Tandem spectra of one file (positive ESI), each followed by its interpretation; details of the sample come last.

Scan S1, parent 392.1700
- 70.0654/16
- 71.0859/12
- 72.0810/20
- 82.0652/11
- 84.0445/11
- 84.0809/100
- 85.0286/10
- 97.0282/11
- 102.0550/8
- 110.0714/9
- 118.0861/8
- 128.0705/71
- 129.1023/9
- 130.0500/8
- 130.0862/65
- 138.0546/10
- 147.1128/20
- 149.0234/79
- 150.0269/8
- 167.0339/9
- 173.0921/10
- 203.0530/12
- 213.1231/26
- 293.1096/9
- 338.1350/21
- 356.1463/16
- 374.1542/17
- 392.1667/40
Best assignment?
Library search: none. No formula scored well. Fragments with one fitting formula: 147.1128 C6H15N2O2+, 130.0500 C5H8NO3+, 118.0861 C5H12NO2+, 102.0550 C4H8NO2+, 85.0286 C4H5O2+, 84.0809 C5H10N+, 84.0445 C4H6NO+, 82.0652 C5H8N+, 72.0810 C4H10N+, 71.0859 C5H11+, 70.0654 C4H8N+. RT 0.3 min.

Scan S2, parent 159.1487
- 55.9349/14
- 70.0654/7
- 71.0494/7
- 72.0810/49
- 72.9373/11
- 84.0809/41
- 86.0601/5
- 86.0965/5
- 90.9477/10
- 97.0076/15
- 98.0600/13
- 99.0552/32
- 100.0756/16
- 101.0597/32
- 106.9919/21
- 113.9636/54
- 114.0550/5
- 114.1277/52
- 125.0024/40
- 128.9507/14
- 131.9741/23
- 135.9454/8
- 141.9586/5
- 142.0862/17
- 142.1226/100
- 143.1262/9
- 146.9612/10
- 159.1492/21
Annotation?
Ion C8H19N2O+, likely [M+H]+ of C8H18N2O; structure open. RT 0.4 min.

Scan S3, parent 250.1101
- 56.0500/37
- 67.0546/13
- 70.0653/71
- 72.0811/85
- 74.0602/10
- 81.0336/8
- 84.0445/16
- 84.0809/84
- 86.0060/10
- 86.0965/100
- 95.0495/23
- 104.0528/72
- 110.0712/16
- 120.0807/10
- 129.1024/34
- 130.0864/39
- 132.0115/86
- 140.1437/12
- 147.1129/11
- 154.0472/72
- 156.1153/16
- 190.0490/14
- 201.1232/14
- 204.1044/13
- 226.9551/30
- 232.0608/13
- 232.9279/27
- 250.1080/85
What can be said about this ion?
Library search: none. Tentative formulas, best first: C10H20NO4S+, score 0.82. If right, neutral C10H19NO4S, [M+H]+. Under C10H20NO4S+: fragments: 204.1044 C9H18NO2S+, 140.1437 C9H18N+, 132.0115 C4H6NO2S+, 130.0864 C6H12NO2+, 120.0807 C8H10N+, 104.0528 C4H10NS+, 95.0495 C6H7O+, 86.0965 C5H12N+, 86.0060 C3H4NS+, 84.0809 C5H10N+, 84.0445 C4H6NO+, 81.0336 C5H5O+, 74.0602 C3H8NO+, 72.0811 C4H10N+, 70.0653 C4H8N+, 67.0546 C5H7+, 56.0500 C3H6N+. Precursor loses CH2O2 to 204.1044, C6H10O4 to 104.0528. RT 0.6 min.

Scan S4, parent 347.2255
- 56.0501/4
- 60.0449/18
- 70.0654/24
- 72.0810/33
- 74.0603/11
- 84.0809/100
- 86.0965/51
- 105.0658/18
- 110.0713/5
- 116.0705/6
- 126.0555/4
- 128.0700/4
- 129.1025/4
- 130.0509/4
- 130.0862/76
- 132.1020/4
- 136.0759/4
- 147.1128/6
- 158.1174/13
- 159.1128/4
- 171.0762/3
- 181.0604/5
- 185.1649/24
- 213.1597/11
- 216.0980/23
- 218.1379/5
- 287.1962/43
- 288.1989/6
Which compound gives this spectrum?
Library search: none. No formula scored well. Fragments with one fitting formula: 116.0705 C5H10NO2+, 105.0658 C3H9N2O2+, 86.0965 C5H12N+, 84.0809 C5H10N+, 74.0603 C3H8NO+, 72.0810 C4H10N+, 70.0654 C4H8N+, 60.0449 C2H6NO+. RT 0.7 min.

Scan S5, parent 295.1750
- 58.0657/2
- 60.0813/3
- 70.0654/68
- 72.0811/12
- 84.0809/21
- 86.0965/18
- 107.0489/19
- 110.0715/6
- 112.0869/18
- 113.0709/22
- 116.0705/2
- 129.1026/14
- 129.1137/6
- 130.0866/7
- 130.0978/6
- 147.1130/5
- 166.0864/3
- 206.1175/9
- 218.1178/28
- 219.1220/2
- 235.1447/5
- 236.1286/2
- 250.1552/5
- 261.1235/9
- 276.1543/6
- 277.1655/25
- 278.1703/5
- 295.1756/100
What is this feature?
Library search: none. Tentative formulas, best first: C14H23N4O3+, score 0.74. If right, neutral C14H22N4O3, [M+H]+. Under C14H23N4O3+: fragments: 277.1655 C14H21N4O2+, 250.1552 C13H20N3O2+, 235.1447 C13H19N2O2+, 218.1178 C13H16NO2+, 206.1175 C12H16NO2+, 147.1130 C6H15N2O2+, 130.0978 C5H12N3O+, 130.0866 C6H12NO2+, 129.1137 C5H13N4+, 129.1026 C6H13N2O+, 113.0709 C5H9N2O+, 112.0869 C5H10N3+, 110.0715 C5H8N3+, 107.0489 C7H7O+, 86.0965 C5H12N+, 84.0809 C5H10N+, 72.0811 C4H10N+, 70.0654 C4H8N+. Precursor loses H2O to 277.1655. RT 0.7 min.

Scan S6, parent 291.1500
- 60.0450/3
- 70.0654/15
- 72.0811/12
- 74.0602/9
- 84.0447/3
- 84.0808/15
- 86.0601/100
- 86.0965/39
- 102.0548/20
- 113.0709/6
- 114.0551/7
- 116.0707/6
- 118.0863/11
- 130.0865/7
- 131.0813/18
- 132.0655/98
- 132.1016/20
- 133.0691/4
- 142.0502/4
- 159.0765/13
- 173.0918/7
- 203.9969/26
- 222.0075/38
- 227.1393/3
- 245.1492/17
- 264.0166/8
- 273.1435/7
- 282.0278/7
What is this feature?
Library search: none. No formula scored well. Fragments with one fitting formula: 173.0918 C7H13N2O3+, 132.0655 C5H10NO3+, 131.0813 C5H11N2O2+, 118.0863 C5H12NO2+, 116.0707 C5H10NO2+, 114.0551 C5H8NO2+, 113.0709 C5H9N2O+, 102.0548 C4H8NO2+, 86.0965 C5H12N+, 86.0601 C4H8NO+, 84.0808 C5H10N+, 74.0602 C3H8NO+, 72.0811 C4H10N+, 70.0654 C4H8N+. RT 0.7 min.

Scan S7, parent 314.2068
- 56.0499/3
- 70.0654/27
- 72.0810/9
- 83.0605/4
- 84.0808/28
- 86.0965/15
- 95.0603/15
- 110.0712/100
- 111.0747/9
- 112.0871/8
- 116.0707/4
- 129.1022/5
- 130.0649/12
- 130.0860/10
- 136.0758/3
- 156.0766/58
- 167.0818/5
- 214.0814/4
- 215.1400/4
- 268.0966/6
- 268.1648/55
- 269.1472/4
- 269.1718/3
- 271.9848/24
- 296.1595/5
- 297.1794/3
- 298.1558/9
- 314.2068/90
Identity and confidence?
Ion C15H28N3O4+, likely [M+H]+ of C15H27N3O4; structure open. A better scan would help confirm this. RT 0.7 min.
Peak assignments: 70.0654 C4H8N+ | 72.0810 C4H10N+ | 84.0808 C5H10N+ | 86.0965 C5H12N+ | 95.0603 C5H7N2+ | 110.0712 C5H8N3+ | 112.0871 C5H10N3+ | 129.1022 C6H13N2O+ | 130.0649 C9H8N+ | 130.0860 C6H12NO2+ | 156.0766 C6H10N3O2+ | 167.0818 C8H11N2O2+ | 215.1400 C10H19N2O3+ (C5H9NO lost) | 268.1648 C13H22N3O3+ (C2H6O lost) | 314.2068 precursor

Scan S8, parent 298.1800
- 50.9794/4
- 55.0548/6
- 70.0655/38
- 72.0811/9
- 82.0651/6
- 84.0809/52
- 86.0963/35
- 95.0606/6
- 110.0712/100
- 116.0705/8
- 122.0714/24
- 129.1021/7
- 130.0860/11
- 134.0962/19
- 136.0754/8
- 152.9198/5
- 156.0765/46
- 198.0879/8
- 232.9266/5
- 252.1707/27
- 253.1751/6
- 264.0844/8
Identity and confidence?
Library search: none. Tentative formulas, best first: C11H28N3O4S+, score 0.23. Fragments with one fitting formula: 134.0962 C9H12N+, 116.0705 C5H10NO2+, 95.0606 C5H7N2+, 86.0963 C5H12N+, 84.0809 C5H10N+, 82.0651 C5H8N+, 72.0811 C4H10N+, 70.0655 C4H8N+, 55.0548 C4H7+. RT 0.8 min.

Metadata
Sample origin: Mus musculus
Mass spectrometer: Q Exactive
Preparation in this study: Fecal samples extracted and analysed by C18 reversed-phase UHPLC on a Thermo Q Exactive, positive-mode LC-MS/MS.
Run details: treatment: sleep disruption; method: C18 RP UHPLC, Q Exactive, positive mode; medium: regular chow diet; strain: C57BL/6N; latitude and longitude as deposited: 42.06 N, 87.67 W; material: feces; time: before sleep disruption
Data set: ONR MouseStudy
Keywords: Sleep Disruption
MassIVE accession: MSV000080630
